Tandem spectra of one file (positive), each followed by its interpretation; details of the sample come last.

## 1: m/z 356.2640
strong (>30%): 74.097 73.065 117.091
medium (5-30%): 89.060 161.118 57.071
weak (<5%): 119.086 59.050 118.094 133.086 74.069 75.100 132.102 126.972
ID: Tentative composition C16H38NO7+. This spectrum alone may not be enough to confirm it. tR 3.5 min.

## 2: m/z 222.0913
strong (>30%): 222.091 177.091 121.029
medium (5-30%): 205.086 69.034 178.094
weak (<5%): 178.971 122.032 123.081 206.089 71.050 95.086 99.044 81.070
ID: By mass alone: 95.086 C7H11+, 71.050 C4H7O+, 69.034 C4H5O+. No confident formula. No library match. tR 3.5 min.

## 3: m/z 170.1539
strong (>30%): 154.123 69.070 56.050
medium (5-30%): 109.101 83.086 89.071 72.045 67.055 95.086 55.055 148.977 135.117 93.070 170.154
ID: Precursor loses H2O + NH3 to 135.117. Peaks explained: 154.123 C9H16NO+, 69.070 C5H9+. Ion C10H20NO+, likely [M+H]+ of C10H19NO; structure open. tR 4.0 min.

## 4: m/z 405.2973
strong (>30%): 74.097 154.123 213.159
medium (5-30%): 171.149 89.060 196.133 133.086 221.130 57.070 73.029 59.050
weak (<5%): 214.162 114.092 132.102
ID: By mass alone: 89.060 C4H9O2+, 74.097 C4H12N+, 57.070 C4H9+. Possible markers: 89.060 (polyethylene glycol unit). No confident formula. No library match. tR 4.0 min.

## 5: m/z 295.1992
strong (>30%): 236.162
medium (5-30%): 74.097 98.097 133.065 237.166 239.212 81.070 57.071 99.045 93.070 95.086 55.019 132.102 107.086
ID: By mass alone: 98.097 C6H12N+, 81.070 C6H9+, 74.097 C4H12N+. No confident formula. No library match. tR 3.9 min.

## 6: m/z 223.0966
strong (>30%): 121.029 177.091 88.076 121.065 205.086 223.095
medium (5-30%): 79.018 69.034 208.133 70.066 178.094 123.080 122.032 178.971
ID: Precursor loses H2O to 205.086, CH2O2 to 177.091. By mass alone: 121.065 C8H9O+, 121.029 C7H5O2+, 88.076 C4H10NO+. No confident formula. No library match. tR 3.4 min.

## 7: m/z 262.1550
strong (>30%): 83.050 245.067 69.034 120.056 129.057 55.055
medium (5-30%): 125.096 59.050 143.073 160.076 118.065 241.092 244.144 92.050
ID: Ion C14H20N3O2+, likely [M+H]+ of C14H19N3O2; structure open. tR 4.1 min.
Structure candidates for C14H19N3O2 [M+H]+, most likely first: 0.10 1-[(3-propan-2-yloxyoxolan-3-yl)methyl]benzotriazole, CC(C)OC1(Cn2nnc3ccccc32)CCOC1; 0.90 not listed

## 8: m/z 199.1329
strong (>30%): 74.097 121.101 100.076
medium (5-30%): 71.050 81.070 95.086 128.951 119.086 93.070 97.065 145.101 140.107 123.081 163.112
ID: Precursor loses 2 H2O to 163.112, 3 H2O to 145.101. Fragment formulas: 121.101 C9H13+, 81.070 C6H9+, 71.050 C4H7O+. Ion C11H19O3+, likely [M+H]+ of C11H18O3; structure open. tR 3.8 min.

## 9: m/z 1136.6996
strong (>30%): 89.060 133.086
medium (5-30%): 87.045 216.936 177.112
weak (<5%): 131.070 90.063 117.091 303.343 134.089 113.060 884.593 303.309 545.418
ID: Main product ions: 133.086 C6H13O3+, 89.060 C4H9O2+. Tentatively OCCOCCOCCOCCOCCOCCOCCOCCOCCOCCOCCOCCOCCOCCOCCOCCOCCOCCOCCOCCOCCOCCOCCOCCOCCO (C50H102O26, [M+NH4]+). tR 4.0 min.
Structure candidates for C50H102O26 [M+NH4]+, most likely first: 0.66 OCCOCCOCCOCCOCCOCCOCCOCCOCCOCCOCCOCCOCCOCCOCCOCCOCCOCCOCCOCCOCCOCCOCCOCCOCCO; 0.34 not listed

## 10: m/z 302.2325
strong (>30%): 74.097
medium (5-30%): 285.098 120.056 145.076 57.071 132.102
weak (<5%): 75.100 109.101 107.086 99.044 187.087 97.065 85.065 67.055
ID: Fragments: 132.102 C6H14NO2+, 74.097 C4H12N+, 57.071 C4H9+. Tentative composition C16H32NO4+. tR 3.4 min.

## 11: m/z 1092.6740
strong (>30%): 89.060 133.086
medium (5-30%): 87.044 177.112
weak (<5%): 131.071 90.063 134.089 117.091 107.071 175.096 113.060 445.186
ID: Peaks explained: 177.112 C8H17O4+, 133.086 C6H13O3+, 131.071 C6H11O3+, 89.060 C4H9O2+, 87.044 C4H7O2+. Likely OCCOCCOCCOCCOCCOCCOCCOCCOCCOCCOCCOCCOCCOCCOCCOCCOCCOCCOCCOCCOCCOCCOCCOCCO (C48H98O25, [M+NH4]+). tR 4.0 min.
Structure candidates for C48H98O25 [M+NH4]+, most likely first: 0.71 OCCOCCOCCOCCOCCOCCOCCOCCOCCOCCOCCOCCOCCOCCOCCOCCOCCOCCOCCOCCOCCOCCOCCOCCO; 0.29 not listed

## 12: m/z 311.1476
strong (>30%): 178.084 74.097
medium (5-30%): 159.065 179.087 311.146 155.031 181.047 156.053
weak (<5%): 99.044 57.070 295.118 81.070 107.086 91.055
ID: Tentative composition C16H23O6+. This scan alone may not settle the call. tR 3.9 min.

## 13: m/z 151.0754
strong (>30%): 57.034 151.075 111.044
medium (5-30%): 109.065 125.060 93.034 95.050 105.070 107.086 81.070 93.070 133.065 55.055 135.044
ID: Precursor loses C2H2O to 109.065, CH2O2 to 105.070. Fragment formulas: 125.060 C7H9O2+, 111.044 C6H7O2+, 109.065 C7H9O+, 95.050 C6H7O+, 93.034 C6H5O+, 57.034 C3H5O+. Likely 4'-Hydroxypropiophenone, CCC(=O)c1ccc(O)cc1 (C9H10O2, [M+H]+). tR 3.5 min.
Structure candidates for C9H10O2 [M+H]+, most likely first: 0.77 4'-Hydroxypropiophenone, CCC(=O)c1ccc(O)cc1; 0.23 not listed

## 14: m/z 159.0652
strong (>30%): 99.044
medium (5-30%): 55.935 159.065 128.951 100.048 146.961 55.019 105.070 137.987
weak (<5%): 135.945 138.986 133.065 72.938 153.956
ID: Precursor loses C2H4O2 to 99.044. Tentative composition C7H11O4+. This spectrum alone may not be enough to confirm it. tR 3.9 min.
Structure candidates for C7H10O4 [M+H]+, most likely first: 0.04 4,6-dioxoheptanoic acid, CC(=O)CC(=O)CCC(=O)O; 0.04 3,6-dioxoheptanoic acid, CC(=O)CCC(=O)CC(=O)O; 0.03 3-methylidenehexanedioic acid, C=C(CCC(=O)O)CC(=O)O; 0.89 not listed

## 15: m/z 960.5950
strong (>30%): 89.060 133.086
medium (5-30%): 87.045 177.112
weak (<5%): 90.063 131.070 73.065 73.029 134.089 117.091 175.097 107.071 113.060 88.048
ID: Main product ions: 177.112 C8H17O4+, 133.086 C6H13O3+, 89.060 C4H9O2+, 87.045 C4H7O2+. Likely OCCOCCOCCOCCOCCOCCOCCOCCOCCOCCOCCOCCOCCOCCOCCOCCOCCOCCOCCOCCOCCO (C42H86O22, [M+NH4]+). Class: Organooxygen compounds. tR 3.7 min.
Structure candidates for C42H86O22 [M+NH4]+, most likely first: 0.77 OCCOCCOCCOCCOCCOCCOCCOCCOCCOCCOCCOCCOCCOCCOCCOCCOCCOCCOCCOCCOCCO; 0.23 not listed

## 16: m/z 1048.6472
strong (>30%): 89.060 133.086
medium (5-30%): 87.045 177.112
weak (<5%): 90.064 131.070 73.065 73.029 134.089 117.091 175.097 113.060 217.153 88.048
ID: Peaks explained: 177.112 C8H17O4+, 133.086 C6H13O3+, 89.060 C4H9O2+, 87.045 C4H7O2+. Tentatively OCCOCCOCCOCCOCCOCCOCCOCCOCCOCCOCCOCCOCCOCCOCCOCCOCCOCCOCCOCCOCCOCCOCCO (C46H94O24, [M+NH4]+). tR 3.9 min.
Structure candidates for C46H94O24 [M+NH4]+, most likely first: 0.67 OCCOCCOCCOCCOCCOCCOCCOCCOCCOCCOCCOCCOCCOCCOCCOCCOCCOCCOCCOCCOCCOCCOCCO; 0.33 not listed

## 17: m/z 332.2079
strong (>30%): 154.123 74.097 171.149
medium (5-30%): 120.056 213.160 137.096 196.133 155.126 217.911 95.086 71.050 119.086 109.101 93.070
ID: Tentative composition C16H30NO6+. This scan alone may not settle the call. tR 3.9 min.

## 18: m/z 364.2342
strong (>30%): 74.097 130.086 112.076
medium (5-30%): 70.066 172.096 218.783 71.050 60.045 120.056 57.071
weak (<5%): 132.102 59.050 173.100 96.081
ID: By mass alone: 130.086 C6H12NO2+, 112.076 C6H10NO+, 74.097 C4H12N+. Tentative formulas, best first: C18H30N5O3+ (score 0.31, explains 76%). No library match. tR 3.6 min.

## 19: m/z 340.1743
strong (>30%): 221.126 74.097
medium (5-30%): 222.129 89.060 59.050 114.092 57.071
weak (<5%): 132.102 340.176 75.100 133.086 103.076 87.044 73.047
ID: By mass alone: 89.060 C4H9O2+, 74.097 C4H12N+, 59.050 C3H7O+. No confident formula. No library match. tR 3.4 min.

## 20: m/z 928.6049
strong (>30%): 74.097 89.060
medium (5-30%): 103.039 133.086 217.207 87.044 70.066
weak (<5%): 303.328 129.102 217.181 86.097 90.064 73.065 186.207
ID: By mass alone: 103.039 C4H7O3+, 89.060 C4H9O2+, 74.097 C4H12N+. Possible markers: 89.060 (polyethylene glycol unit). No confident formula. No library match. tR 3.6 min.

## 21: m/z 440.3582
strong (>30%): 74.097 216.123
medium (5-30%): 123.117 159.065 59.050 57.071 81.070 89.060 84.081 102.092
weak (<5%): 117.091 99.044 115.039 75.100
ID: By mass alone: 123.117 C9H15+, 81.070 C6H9+, 74.097 C4H12N+. No confident formula. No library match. tR 4.1 min.

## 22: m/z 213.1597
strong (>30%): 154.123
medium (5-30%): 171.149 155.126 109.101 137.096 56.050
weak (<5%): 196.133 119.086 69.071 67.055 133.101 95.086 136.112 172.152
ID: Precursor loses C2H2O to 171.149. Main product ions: 171.149 C9H19N2O+, 154.123 C9H16NO+, 109.101 C8H13+. Tentative composition C11H21N2O2+. tR 4.0 min.

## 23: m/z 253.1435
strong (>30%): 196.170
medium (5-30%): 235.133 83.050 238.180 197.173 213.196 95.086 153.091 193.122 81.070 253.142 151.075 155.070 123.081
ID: Precursor loses H2O to 235.133. Peaks explained: 235.133 C14H19O3+, 95.086 C7H11+, 83.050 C5H7O+. Tentative composition C14H21O4+. Some main peaks are unassigned, so the spectrum may be mixed. tR 3.8 min.

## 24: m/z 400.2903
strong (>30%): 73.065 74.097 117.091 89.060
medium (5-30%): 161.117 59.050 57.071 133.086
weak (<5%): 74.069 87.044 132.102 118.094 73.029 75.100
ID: By mass alone: 117.091 C6H13O2+, 74.097 C4H12N+, 73.065 C4H9O+. No confident formula. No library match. tR 3.7 min.

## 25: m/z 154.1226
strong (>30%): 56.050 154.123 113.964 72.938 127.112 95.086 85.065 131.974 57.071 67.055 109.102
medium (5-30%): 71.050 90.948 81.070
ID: Precursor loses HCN to 127.112, CH3NO to 109.102. Fragments: 127.112 C8H15O+, 95.086 C7H11+, 56.050 C3H6N+. Ion C9H16NO+, likely [M+H]+ of C9H15NO; structure open. tR 4.0 min.
Structure candidates for C9H15NO [M+H]+, most likely first: 0.12 CCCCC(=O)CCCC#N (in silico); 0.04 7-methyl-5-oxooctanenitrile, CC(C)CC(=O)CCCC#N; 0.84 not listed

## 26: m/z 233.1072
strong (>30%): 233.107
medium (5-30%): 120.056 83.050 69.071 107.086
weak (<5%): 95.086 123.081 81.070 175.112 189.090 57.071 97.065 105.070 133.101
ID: By mass alone: 107.086 C8H11+, 83.050 C5H7O+, 69.071 C5H9+. No confident formula. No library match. tR 3.7 min.

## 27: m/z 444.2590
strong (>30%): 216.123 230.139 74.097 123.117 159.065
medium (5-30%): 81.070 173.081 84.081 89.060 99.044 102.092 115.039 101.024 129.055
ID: Main product ions: 230.139 C11H20NO4+, 216.123 C10H18NO4+, 123.117 C9H15+, 74.097 C4H12N+. Tentative composition C22H38NO8+. tR 3.8 min.
Structure candidates for C22H37NO8 [M+H]+, most likely first: 0.12 CCOC(=O)CCC(=O)OCCN1C(C)(C)CC(OC(=O)CCC(=O)OC)CC1(C)C (in silico); 0.88 not listed

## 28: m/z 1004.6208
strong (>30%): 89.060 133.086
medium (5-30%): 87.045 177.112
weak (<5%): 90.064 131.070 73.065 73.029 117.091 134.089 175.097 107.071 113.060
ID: Peaks explained: 177.112 C8H17O4+, 133.086 C6H13O3+, 89.060 C4H9O2+, 87.045 C4H7O2+. Likely OCCOCCOCCOCCOCCOCCOCCOCCOCCOCCOCCOCCOCCOCCOCCOCCOCCOCCOCCOCCOCCOCCO (C44H90O23, [M+NH4]+). Class: Organooxygen compounds. tR 3.8 min.
Structure candidates for C44H90O23 [M+NH4]+, most likely first: 0.75 OCCOCCOCCOCCOCCOCCOCCOCCOCCOCCOCCOCCOCCOCCOCCOCCOCCOCCOCCOCCOCCOCCO; 0.25 not listed

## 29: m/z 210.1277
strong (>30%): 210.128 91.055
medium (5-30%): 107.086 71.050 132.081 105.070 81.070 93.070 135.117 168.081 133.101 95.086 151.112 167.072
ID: Precursor loses C3H6 to 168.081, C6H6 to 132.081. Fragment formulas: 132.081 C9H10N+, 107.086 C8H11+, 105.070 C8H9+, 93.070 C7H9+, 91.055 C7H7+, 81.070 C6H9+. Tentative composition C15H16N+. tR 3.6 min.

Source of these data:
Source given for the study: environmental samples
Mass spectrometer: Q Exactive HF
Preparation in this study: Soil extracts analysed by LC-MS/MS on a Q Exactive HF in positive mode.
Setting: forest
Material: forest soil
Method: positive mode LC-MS/MS, Q Exactive HF
Project: Tuebingen Forest Soil Meta-Metabolome
